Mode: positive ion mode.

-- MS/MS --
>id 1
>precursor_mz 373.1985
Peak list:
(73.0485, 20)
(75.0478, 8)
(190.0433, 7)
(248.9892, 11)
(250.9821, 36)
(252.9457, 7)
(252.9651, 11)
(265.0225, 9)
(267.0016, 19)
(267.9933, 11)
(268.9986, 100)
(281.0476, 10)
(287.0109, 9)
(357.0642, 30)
Tentative composition C20H30NaO5+. Much of the strong signal is not assigned to this ion. Elutes at 13.2 min.

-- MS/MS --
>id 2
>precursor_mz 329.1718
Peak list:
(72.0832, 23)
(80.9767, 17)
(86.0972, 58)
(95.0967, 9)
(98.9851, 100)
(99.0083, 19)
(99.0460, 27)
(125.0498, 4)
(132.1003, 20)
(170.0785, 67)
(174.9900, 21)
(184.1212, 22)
Fragments with one fitting formula: 99.0083 C4H3O3+, 86.0972 C5H12N+. Commonly read as 86.0972 (leucine or isoleucine immonium), though other structures fit. Elutes at 13.2 min.

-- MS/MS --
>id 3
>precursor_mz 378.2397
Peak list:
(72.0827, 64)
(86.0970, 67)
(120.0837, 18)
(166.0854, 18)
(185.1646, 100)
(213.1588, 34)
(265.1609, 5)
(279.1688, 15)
Tentatively Ile-Val-Phe, CCC(C)C(N)C(=O)NC(C(=O)NC(Cc1ccccc1)C(=O)O)C(C)C or a related isomer (C20H31N3O4, [M+H]+). This scan alone may not settle the call. Elutes at 13.2 min.
Structure candidates for C20H31N3O4 [M+H]+, most likely first: 32% Ile-Val-Phe, CCC(C)C(N)C(=O)NC(C(=O)NC(Cc1ccccc1)C(=O)O)C(C)C; 3% Leu-Val-Phe, CC(C)CC(N)C(=O)NC(C(=O)NC(Cc1ccccc1)C(=O)O)C(C)C; 65% not listed

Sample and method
Source given for the study: vinegar
Mass spectrometer: Agilent 5977B,  TripleTOF5600
Sample: material: commercial vinegar
Study: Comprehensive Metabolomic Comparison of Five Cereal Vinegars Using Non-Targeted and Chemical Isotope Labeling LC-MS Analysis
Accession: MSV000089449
